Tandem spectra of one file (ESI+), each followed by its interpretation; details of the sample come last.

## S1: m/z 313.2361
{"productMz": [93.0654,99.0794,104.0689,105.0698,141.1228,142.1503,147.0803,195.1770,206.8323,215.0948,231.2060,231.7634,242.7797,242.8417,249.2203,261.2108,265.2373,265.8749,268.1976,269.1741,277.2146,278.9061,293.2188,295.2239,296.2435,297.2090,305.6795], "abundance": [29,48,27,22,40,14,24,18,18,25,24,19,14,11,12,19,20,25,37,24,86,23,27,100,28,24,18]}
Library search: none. Formula: undetermined. Neutral losses: H2O to 295.2239, 2 H2O to 277.2146, CH2O2 + H2O to 249.2203. Low-mass fragments fit 104.0689 C4H10NO2+. RT 275 s.

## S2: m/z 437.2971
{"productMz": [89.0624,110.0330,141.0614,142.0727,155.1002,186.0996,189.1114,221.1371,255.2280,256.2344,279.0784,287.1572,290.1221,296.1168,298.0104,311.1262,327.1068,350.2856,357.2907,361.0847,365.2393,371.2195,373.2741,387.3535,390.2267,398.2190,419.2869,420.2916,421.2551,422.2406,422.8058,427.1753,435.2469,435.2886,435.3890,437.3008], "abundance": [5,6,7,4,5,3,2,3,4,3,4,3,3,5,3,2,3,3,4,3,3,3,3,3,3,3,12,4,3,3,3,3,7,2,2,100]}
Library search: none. Formula: undetermined. Neutral losses: H2O to 419.2869. Low-mass fragments fit 110.0330 C4H4N3O+. RT 267 s.

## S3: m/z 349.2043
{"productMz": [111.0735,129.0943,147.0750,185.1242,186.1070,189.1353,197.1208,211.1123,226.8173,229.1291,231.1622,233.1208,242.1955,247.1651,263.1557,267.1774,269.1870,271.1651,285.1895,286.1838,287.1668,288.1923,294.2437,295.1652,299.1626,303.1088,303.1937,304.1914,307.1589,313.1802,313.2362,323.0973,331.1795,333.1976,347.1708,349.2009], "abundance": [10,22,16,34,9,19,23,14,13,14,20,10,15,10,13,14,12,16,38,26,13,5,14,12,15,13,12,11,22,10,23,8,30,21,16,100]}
Ion formula probably C20H29O5+. This scan alone may not settle the call. Much of the strong signal is not assigned to this ion. RT 275 s.

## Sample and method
Species: Homo sapiens
Acquired on: maXis
Preparation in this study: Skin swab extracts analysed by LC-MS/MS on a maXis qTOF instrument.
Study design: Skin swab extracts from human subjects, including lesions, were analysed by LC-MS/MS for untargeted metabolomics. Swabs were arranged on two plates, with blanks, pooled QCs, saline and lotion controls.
Sample metadata: material: skin swab extract
Study: skin swabs
